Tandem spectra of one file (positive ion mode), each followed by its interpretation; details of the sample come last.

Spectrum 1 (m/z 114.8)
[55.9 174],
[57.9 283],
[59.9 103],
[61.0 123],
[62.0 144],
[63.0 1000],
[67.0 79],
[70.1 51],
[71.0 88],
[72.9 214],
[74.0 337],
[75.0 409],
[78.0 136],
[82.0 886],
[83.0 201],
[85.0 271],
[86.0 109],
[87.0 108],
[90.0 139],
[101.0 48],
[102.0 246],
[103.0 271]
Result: Likely inorganic or metal-containing ion. A better scan would help confirm this. RT = 18.8 min

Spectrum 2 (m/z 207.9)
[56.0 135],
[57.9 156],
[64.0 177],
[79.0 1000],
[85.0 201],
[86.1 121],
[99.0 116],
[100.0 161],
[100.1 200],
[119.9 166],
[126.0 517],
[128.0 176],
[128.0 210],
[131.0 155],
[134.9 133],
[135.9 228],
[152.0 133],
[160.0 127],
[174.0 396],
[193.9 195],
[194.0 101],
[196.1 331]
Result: Likely inorganic or metal-containing ion. RT = 18.8 min

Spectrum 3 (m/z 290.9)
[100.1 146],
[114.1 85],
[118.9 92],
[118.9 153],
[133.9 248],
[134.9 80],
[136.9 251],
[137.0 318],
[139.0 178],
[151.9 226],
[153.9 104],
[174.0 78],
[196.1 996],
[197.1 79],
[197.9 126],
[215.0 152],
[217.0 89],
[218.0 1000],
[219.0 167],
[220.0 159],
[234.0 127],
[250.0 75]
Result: Likely inorganic or metal-containing ion. RT = 18.8 min

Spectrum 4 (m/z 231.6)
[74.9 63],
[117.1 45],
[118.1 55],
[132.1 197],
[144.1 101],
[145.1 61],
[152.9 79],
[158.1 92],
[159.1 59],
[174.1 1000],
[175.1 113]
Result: Likely inorganic or metal-containing ion. A better scan would help confirm this. RT = 18.8 min

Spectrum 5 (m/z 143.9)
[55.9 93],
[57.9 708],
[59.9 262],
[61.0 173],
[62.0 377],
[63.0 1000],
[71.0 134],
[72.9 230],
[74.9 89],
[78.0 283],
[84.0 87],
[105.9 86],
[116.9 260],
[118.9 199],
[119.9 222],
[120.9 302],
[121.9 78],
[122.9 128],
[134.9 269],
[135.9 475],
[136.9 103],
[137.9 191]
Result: Likely inorganic or metal-containing ion. RT = 18.8 min

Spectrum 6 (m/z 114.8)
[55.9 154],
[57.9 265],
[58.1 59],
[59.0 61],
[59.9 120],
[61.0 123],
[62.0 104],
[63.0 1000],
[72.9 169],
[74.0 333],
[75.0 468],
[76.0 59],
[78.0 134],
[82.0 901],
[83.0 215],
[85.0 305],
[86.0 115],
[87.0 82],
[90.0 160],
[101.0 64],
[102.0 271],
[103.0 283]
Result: Likely inorganic or metal-containing ion. A better scan would help confirm this. RT = 18.8 min

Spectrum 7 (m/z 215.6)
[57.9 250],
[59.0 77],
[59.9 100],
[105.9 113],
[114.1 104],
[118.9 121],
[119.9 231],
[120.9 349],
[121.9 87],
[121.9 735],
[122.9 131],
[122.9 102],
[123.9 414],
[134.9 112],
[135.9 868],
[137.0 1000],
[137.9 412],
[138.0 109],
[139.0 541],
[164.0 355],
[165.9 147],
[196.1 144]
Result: Likely inorganic or metal-containing ion. RT = 18.8 min

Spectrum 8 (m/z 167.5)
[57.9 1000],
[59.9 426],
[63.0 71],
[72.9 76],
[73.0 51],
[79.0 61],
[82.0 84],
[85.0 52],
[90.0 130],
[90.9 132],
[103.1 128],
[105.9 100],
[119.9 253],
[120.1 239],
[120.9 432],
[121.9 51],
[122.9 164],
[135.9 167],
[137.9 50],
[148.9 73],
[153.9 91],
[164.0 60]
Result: Likely inorganic or metal-containing ion. RT = 18.8 min

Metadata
Source: Brachypodium distachyon
Instrument: TripleTOF 6600
Preparation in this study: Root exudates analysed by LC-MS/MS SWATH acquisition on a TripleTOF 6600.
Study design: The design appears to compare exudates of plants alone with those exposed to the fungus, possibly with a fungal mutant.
Material: root exudate
Method: LC-MS/MS SWATH, TripleTOF 6600
Study: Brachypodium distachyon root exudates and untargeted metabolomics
Tags: Untargeted metabolomics
MassIVE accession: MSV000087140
